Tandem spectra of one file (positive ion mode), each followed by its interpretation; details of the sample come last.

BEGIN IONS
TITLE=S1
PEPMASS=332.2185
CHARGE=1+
86.0971 35 C5H12N+
87.0559 8 C3H7N2O+
128.1073 4 C7H14NO+
132.1021 5 C6H14NO2+
173.1286 100 C8H17N2O2+ (C7H13NO3 lost)
201.1235 25 C9H17N2O3+ (C6H13NO2 lost)
END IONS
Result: Tentatively Ser-Ile-Leu, CCC(C)C(NC(=O)C(N)CO)C(=O)NC(CC(C)C)C(=O)O or a related isomer (C15H29N3O5, [M+H]+). Class: Carboxylic acids and derivatives. Estimated probability 0.51. Eluted at 3.8 min.
Ranked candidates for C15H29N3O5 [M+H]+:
Ser-Ile-Ile, CCC(C)C(NC(=O)C(NC(=O)C(N)CO)C(C)CC)C(=O)O 16%
Ser-Ile-Leu, CCC(C)C(NC(=O)C(N)CO)C(=O)NC(CC(C)C)C(=O)O 10%
Ser-Leu-Leu, CC(C)CC(NC(=O)C(CC(C)C)NC(=O)C(N)CO)C(=O)O 4%
Ser-Leu-Ile, CCC(C)C(NC(=O)C(CC(C)C)NC(=O)C(N)CO)C(=O)O 4%
other 66%

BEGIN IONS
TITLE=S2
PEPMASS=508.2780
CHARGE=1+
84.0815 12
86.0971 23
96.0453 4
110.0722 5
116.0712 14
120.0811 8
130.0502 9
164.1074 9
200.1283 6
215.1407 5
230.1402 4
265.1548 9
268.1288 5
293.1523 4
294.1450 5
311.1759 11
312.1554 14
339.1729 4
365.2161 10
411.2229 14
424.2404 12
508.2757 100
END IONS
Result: Small ions: 164.1074 C10H14NO+, 130.0502 C5H8NO3+, 120.0811 C8H10N+, 116.0712 C5H10NO2+, 96.0453 C5H6NO+, 86.0971 C5H12N+, 84.0815 C5H10N+. Often a marker: 120.0811 (phenylalanine immonium), 86.0971 (leucine or isoleucine immonium), 84.0815 (lysine or pipecolate immonium); isomers are possible. Eluted at 3.9 min.

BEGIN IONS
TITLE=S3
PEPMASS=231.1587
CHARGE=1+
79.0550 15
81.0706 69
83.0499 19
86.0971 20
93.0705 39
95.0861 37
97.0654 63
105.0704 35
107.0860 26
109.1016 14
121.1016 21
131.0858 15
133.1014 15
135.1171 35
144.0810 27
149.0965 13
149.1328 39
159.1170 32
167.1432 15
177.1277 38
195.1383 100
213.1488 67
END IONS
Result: Losses from the precursor: H2O to 213.1488, 2 H2O to 195.1383, 3 H2O to 177.1277, CH2O2 + H2O to 167.1432. Small ions: 144.0810 C10H10N+, 109.1016 C8H13+, 97.0654 C6H9O+, 95.0861 C7H11+, 86.0971 C5H12N+, 83.0499 C5H7O+, 81.0706 C6H9+. Often a marker: 86.0971 (leucine or isoleucine immonium); isomers are possible. Eluted at 3.9 min.

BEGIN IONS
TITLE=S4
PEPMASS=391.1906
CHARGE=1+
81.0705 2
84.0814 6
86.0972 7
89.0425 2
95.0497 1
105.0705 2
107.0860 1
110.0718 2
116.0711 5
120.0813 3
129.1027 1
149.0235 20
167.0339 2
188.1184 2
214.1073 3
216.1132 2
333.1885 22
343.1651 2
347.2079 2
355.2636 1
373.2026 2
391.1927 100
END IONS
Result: Small ions: 129.1027 C6H13N2O+, 120.0813 C8H10N+, 116.0711 C5H10NO2+, 107.0860 C8H11+, 105.0705 C8H9+, 95.0497 C6H7O+, 86.0972 C5H12N+, 84.0814 C5H10N+, 81.0705 C6H9+. Often a marker: 86.0972 (leucine or isoleucine immonium), 84.0814 (lysine or pipecolate immonium); isomers are possible. Eluted at 3.9 min.

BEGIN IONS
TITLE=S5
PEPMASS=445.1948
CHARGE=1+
84.0815 18 C5H10N+
86.0972 27 C5H12N+
116.0711 13 C5H10NO2+
120.0812 56 C8H10N+
130.0652 9 C9H8N+
143.0863 7 C11H11+
144.0811 15 C10H10N+
171.0803 18 C12H11O+
172.1120 7 C12H14N+
198.0916 43 C13H12NO+
200.1072 11 C13H14NO+
216.1020 11 C13H14NO2+
234.1127 43 C13H16NO3+
244.0968 10 C14H14NO3+
313.1539 9 C18H21N2O3+ (C5H8O4 lost)
323.1391 9 C19H19N2O3+ (C4H10O4 lost)
345.1617 8 C22H21N2O2+ (CH8O5 lost)
363.1728 8
391.1656 100 C23H23N2O4+ (3 H2O lost)
409.1765 7 C23H25N2O5+ (2 H2O lost)
427.1845 11
445.1941 15 C23H29N2O7+ precursor
END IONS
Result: Ion formula probably C23H29N2O7+. Estimated probability 0.69. Eluted at 4.0 min.

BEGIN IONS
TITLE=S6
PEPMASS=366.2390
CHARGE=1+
84.0815 6 C5H10N+
86.0971 10 C5H12N+
110.0718 5 C5H8N3+
116.0710 6 C5H10NO2+
120.0811 2 C8H10N+
129.1024 3 C6H13N2O+
132.0810 6 C9H10N+
136.0760 3 C8H10NO+
140.0684 3 C5H11NNaO2+
154.0841 12 C6H13NNaO2+
157.1336 2 C8H17N2O+
164.0684 6 C7H11NNaO2+
253.1525 40 C11H22N2NaO3+ (C6H11NO lost)
263.1396 2
334.1877 4
366.2375 100 C17H33N3NaO4+ precursor
END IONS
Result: Ion C17H33N3NaO4+, likely [M+Na]+ of C17H33N3O4; structure open. Estimated probability 0.89. Eluted at 3.8 min.

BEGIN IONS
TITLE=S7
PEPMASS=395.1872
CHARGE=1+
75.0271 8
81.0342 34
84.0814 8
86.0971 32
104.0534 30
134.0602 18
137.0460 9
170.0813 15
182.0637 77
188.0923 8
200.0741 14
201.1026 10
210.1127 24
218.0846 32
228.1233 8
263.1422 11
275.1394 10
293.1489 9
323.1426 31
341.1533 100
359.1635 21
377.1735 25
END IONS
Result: Small ions: 137.0460 C5H5N4O+, 86.0971 C5H12N+, 84.0814 C5H10N+, 81.0342 C5H5O+. Often a marker: 86.0971 (leucine or isoleucine immonium); isomers are possible. Eluted at 3.9 min.

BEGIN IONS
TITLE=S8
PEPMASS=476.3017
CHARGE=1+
84.0814 10 C5H10N+
86.0971 22 C5H12N+
89.0604 24
116.0711 10 C5H10NO2+
133.0863 16
150.0916 28 C9H12NO+
164.1072 32 C10H14NO+
168.1022 6 C9H14NO2+
182.1178 18 C10H16NO2+
185.1652 7
186.1127 42 C9H16NO3+
200.1280 17 C10H18NO3+
204.1233 18 C9H18NO4+
263.1756 100
277.1913 20
281.1862 10
291.1704 39
305.1859 6
309.1809 8
323.1975 9
392.1685 7
422.2654 40 C24H38O6+•
END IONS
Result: Ion formula probably C27H42NO6+. This spectrum alone may not be enough to confirm it. Estimated probability 0.54. Eluted at 3.9 min.

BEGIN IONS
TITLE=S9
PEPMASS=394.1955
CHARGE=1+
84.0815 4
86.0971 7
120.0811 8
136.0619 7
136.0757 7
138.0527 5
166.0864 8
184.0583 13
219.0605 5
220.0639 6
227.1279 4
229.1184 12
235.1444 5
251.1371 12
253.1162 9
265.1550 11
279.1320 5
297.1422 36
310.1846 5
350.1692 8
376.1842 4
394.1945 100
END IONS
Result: Small ions: 136.0619 C5H6N5+, 120.0811 C8H10N+, 86.0971 C5H12N+, 84.0815 C5H10N+. Often a marker: 136.0619 (protonated adenine), 120.0811 (phenylalanine immonium), 86.0971 (leucine or isoleucine immonium); isomers are possible. Eluted at 3.8 min.

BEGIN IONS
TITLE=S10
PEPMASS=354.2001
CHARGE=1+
84.0814 6 C5H10N+
86.0971 14 C5H12N+
100.0763 10 C5H10NO+
113.0714 89 C5H9N2O+
116.0709 6 C5H10NO2+
120.0811 28 C8H10N+
128.0323 5 C3H7NNaO3+
130.0654 8 C9H8N+
150.0551 14 C8H8NO2+
152.0709 12 C8H10NO2+
161.0744 30
166.0863 24 C9H12NO2+ (C6H17N2NaO3 lost)
189.0695 10
209.1649 6 C12H21N2O+ (C3H8NNaO4 lost)
225.0871 9
241.1158 36 C9H18N2NaO4+ (C6H11NO lost)
275.1183 7
281.1286 11
292.1443 6
293.1275 6
310.1544 7
354.2010 100 C15H29N3NaO5+ precursor
END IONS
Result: Tentatively Ser-Ile-Leu, CCC(C)C(NC(=O)C(N)CO)C(=O)NC(CC(C)C)C(=O)O or a related isomer (C15H29N3O5, [M+Na]+). Class: Carboxylic acids and derivatives. This ion alone may not settle the call. Estimated probability 0.50. Eluted at 3.8 min.

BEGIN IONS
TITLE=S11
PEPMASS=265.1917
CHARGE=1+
82.0658 2 C5H8N+ (C10H17NO2 lost)
88.1127 2 C5H14N+ (C10H11NO2 lost)
94.0293 6 C5H4NO+ (C10H21NO lost)
94.0657 3 C6H8N+ (C9H17NO2 lost)
105.0703 2 C8H9+ (C7H16N2O2 lost)
120.0811 5 C8H10N+ (C7H15NO2 lost)
122.0605 4 C7H8NO+ (C8H17NO lost)
128.0709 8 C6H10NO2+ (C9H15N lost)
131.0706 5
150.0549 2 C8H8NO2+ (C7H17N lost)
150.0915 2 C9H12NO+ (C6H13NO lost)
152.1436 3 C10H18N+ (C5H7NO2 lost)
154.1594 2 C10H20N+ (C5H5NO2 lost)
156.1385 13 C9H18NO+ (C6H7NO lost)
166.0865 7 C9H12NO2+ (C6H13N lost)
178.0865 6 C10H12NO2+ (C5H13N lost)
180.1384 2 C11H18NO+ (C4H7NO lost)
198.1491 14 C11H20NO2+ (C4H5N lost)
219.0921 9
237.1242 2
247.1813 5 C15H23N2O+ (H2O lost)
265.1913 100 C15H25N2O2+ precursor
END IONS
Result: Ion formula probably C15H25N2O2+. This scan alone may not settle the call. Estimated probability 0.70. Eluted at 4.0 min.

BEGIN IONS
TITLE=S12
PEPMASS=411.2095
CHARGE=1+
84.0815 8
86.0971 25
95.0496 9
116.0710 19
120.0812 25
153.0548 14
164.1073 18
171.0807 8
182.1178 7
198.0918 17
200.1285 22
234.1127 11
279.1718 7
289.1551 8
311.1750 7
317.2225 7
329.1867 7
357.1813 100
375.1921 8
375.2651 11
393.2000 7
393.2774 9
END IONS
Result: Small ions: 164.1073 C10H14NO+, 153.0548 C8H9O3+, 120.0812 C8H10N+, 116.0710 C5H10NO2+, 95.0496 C6H7O+, 86.0971 C5H12N+, 84.0815 C5H10N+. Often a marker: 120.0812 (phenylalanine immonium), 86.0971 (leucine or isoleucine immonium); isomers are possible. Eluted at 3.8 min.

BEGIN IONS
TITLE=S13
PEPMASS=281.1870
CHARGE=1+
80.0502 2 C5H6N+
84.0815 3 C5H10N+ (C10H15NO3 lost)
86.0970 2 C5H12N+ (C10H13NO3 lost)
87.0446 3 C4H7O2+ (C11H18N2O lost)
94.0656 2 C6H8N+ (C9H17NO3 lost)
105.0704 3 C8H9+ (C7H16N2O3 lost)
106.0657 11 C7H8N+ (C8H17NO3 lost)
120.0810 3 C8H10N+ (C7H15NO3 lost)
125.0713 11 C6H9N2O+ (C9H16O2 lost)
134.0966 6 C9H12N+ (C6H13NO3 lost)
136.0760 3 C8H10NO+ (C7H15NO2 lost)
162.0553 3
163.0589 6
165.1392 2 C10H17N2+ (C5H8O3 lost)
166.0864 10 C9H12NO2+ (C6H13NO lost)
168.0640 3
191.0536 2
195.1493 4 C11H19N2O+ (C4H6O2 lost)
211.1080 3 C10H15N2O3+ (C5H10 lost)
235.1104 2
263.1759 14 C15H23N2O2+ (H2O lost)
281.1861 100 C15H25N2O3+ precursor
END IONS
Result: Ion formula probably C15H25N2O3+. Estimated probability 0.53. Eluted at 3.9 min.

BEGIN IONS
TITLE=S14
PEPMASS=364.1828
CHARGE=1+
86.0971 4 C5H12N+
120.0811 2 C8H10N+
138.0527 5 C5H9NNaO2+
154.0476 14 C5H9NNaO3+
154.0838 2 C6H13NNaO2+
164.0743 3
171.1494 17 C9H19N2O+ (C7H8NNaO4 lost)
173.1287 5 C8H17N2O2+ (C8H10NNaO3 lost)
199.1443 6 C10H19N2O2+ (C6H8NNaO3 lost)
221.1263 10 C10H18N2NaO2+ (C6H9NO3 lost)
249.1211 2 C11H18N2NaO3+ (C5H9NO2 lost)
267.1317 52 C11H20N2NaO4+ (C5H7NO lost)
310.1842 7
364.1839 100 C16H27N3NaO5+ precursor
END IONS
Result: Ion C16H27N3NaO5+, likely [M+Na]+ of C16H27N3O5; structure open. This ion alone may not settle the call. Estimated probability 0.86. Eluted at 3.8 min.

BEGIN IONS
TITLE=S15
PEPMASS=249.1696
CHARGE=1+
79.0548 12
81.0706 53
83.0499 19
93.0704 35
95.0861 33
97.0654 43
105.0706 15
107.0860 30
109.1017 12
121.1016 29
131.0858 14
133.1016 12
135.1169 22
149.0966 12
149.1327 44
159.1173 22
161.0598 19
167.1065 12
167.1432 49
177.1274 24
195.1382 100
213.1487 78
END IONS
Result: Losses from the precursor: 2 H2O to 213.1487, 3 H2O to 195.1382. Formula candidates: C12H25O5+ (96% of fragment height). The first would be C12H24O5 as [M+H]+. Assuming C12H25O5+: fragments: 213.1487 C12H21O3+, 195.1382 C12H19O2+, 177.1274 C12H17O+, 167.1432 C11H19O+, 167.1065 C10H15O2+, 159.1173 C12H15+, 149.1327 C11H17+, 149.0966 C10H13O+, 135.1169 C10H15+, 133.1016 C10H13+, 131.0858 C10H11+, 121.1016 C9H13+, 109.1017 C8H13+, 107.0860 C8H11+, 105.0706 C8H9+, 97.0654 C6H9O+, 95.0861 C7H11+, 93.0704 C7H9+, 83.0499 C5H7O+, 81.0706 C6H9+, 79.0548 C6H7+. Eluted at 3.9 min.

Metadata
Organism or sample type: Mus musculus
MS platform: Q Exactive
Preparation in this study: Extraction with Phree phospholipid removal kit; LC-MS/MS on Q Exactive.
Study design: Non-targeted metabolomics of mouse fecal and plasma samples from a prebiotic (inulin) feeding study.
Extract: Phree phospholipid removal kit
Treatment: inulin prebiotic
Material: feces
Dataset: Plasma and Fecal Samples
Keywords: metabolomics, plasma
